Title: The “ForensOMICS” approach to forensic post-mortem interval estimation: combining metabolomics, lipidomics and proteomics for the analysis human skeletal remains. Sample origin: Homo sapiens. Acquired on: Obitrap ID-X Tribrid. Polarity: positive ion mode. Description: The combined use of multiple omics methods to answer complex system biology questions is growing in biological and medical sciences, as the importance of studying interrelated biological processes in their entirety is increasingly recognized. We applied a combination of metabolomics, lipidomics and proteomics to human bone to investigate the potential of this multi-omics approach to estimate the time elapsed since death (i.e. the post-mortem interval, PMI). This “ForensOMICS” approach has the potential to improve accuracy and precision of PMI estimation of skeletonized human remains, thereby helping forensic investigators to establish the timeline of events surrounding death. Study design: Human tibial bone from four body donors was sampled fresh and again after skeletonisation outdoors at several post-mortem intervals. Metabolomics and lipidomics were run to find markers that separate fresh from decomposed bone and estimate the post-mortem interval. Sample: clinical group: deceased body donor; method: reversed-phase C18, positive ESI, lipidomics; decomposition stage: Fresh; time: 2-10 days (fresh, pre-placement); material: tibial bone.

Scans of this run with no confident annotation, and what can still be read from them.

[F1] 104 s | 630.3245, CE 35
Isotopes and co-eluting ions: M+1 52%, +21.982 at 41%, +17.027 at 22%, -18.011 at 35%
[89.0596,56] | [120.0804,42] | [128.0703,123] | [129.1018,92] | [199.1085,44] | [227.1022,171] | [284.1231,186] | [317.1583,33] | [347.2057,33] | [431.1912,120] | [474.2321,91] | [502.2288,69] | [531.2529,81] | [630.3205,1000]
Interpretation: Fragments with one fitting formula: 128.0703 C6H10NO2+, 120.0804 C8H10N+, 89.0596 C4H9O2+.

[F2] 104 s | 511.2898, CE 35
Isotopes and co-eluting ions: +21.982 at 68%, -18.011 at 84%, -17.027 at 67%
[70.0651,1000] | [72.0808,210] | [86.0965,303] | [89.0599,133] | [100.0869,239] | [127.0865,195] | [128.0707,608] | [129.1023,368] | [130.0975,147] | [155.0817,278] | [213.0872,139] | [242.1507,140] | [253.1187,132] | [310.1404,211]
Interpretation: Fragments with one fitting formula: 155.0817 C7H11N2O2+, 130.0975 C5H12N3O+, 129.1023 C6H13N2O+, 128.0707 C6H10NO2+, 127.0865 C6H11N2O+, 100.0869 C4H10N3+, 89.0599 C4H9O2+, 86.0965 C5H12N+, 72.0808 C4H10N+, 70.0651 C4H8N+.

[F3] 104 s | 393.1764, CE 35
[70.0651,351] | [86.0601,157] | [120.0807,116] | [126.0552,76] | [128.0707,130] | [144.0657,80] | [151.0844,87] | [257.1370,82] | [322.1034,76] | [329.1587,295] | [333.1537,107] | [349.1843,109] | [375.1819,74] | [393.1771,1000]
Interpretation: Tentative composition C18H25N4O6+. This scan alone may not settle the call. Estimated probability 0.80. The spectrum may be mixed.
Assigned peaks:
- 70.0651 C4H8N+
- 86.0601 C4H8NO+
- 120.0807 C8H10N+
- 126.0552 C6H8NO2+
- 128.0707 C6H10NO2+
- 144.0657 C6H10NO3+
- 257.1370 C11H19N3O4+•
- 322.1034 C14H16N3O6+ (C4H9N lost)
- 329.1587 C14H23N3O6+•
- 393.1771 precursor

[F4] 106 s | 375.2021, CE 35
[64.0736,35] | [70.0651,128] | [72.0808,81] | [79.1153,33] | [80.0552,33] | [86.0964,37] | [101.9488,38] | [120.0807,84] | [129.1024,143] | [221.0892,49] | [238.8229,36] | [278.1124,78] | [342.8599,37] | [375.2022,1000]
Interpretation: Fragments with one fitting formula: 129.1024 C6H13N2O+, 120.0807 C8H10N+, 86.0964 C5H12N+, 72.0808 C4H10N+, 70.0651 C4H8N+. The spectrum may be mixed.

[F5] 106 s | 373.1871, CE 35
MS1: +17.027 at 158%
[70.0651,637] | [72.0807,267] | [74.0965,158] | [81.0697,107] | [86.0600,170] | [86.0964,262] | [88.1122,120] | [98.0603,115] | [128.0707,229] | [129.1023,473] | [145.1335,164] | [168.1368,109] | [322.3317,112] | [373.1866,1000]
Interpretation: Tentative composition C19H25N4O4+. This scan alone may not settle the call. Estimated probability 0.74.
Assigned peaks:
- 70.0651 C4H8N+
- 72.0807 C4H10N+
- 74.0965 C4H12N+
- 81.0697 C6H9+
- 86.0600 C4H8NO+
- 86.0964 C5H12N+
- 88.1122 C5H14N+
- 98.0603 C5H8NO+
- 128.0707 C6H10NO2+
- 129.1023 C6H13N2O+
- 145.1335 C7H17N2O+
- 373.1866 precursor

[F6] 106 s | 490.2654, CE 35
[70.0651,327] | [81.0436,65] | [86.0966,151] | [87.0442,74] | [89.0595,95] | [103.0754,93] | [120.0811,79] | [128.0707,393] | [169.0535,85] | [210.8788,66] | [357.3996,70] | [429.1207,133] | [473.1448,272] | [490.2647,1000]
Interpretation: Tentative composition C24H36N5O6+. This scan alone may not settle the call. Estimated probability 0.73. The spectrum may be mixed.
Assigned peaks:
- 70.0651 C4H8N+
- 86.0966 C5H12N+
- 87.0442 C4H7O2+
- 103.0754 C5H11O2+
- 120.0811 C8H10N+
- 128.0707 C6H10NO2+
- 490.2647 precursor

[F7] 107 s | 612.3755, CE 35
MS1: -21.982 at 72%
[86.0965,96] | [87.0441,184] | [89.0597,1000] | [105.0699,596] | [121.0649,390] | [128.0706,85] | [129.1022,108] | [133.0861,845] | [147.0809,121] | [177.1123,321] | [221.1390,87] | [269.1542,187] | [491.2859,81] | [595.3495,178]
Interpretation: Likely formula C32H50O10 ([M+NH4]+, ion C32H54NO10+). Estimated probability 0.87.
Structure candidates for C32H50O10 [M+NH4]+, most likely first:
- CC(c1ccccc1)c1ccc(OCCOCCOCCOCCOCCOCCOCCOCCOCCO)cc1 (in silico), p=0.09
- OCCOCCOCCOCCOCCOCCOCCOCCOCCOc1ccccc1CCc1ccccc1 (in silico), p=0.03
- other, p=0.88
Assigned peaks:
- 87.0441 C4H7O2+
- 89.0597 C4H9O2+
- 105.0699 C8H9+
- 121.0649 C8H9O+
- 147.0809 C10H11O+
- 177.1123 C8H17O4+
- 221.1390 C10H21O5+
- 269.1542 C18H21O2+
- 491.2859 C24H43O10+
- 595.3495 C32H51O10+ (NH3 lost)

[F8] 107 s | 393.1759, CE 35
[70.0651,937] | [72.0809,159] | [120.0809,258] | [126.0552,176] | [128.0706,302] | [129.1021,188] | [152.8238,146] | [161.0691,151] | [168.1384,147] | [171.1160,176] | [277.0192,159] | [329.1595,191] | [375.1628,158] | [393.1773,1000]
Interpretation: Tentative composition C18H25N4O6+. This scan alone may not settle the call. Estimated probability 0.68.
Assigned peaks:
- 70.0651 C4H8N+
- 72.0809 C4H10N+
- 120.0809 C8H10N+
- 126.0552 C6H8NO2+
- 128.0706 C6H10NO2+
- 129.1021 C6H13N2O+
- 168.1384 C10H18NO+
- 171.1160 C13H15+
- 329.1595 C17H21N4O3+ (CH2O2 + H2O lost)
- 393.1773 precursor
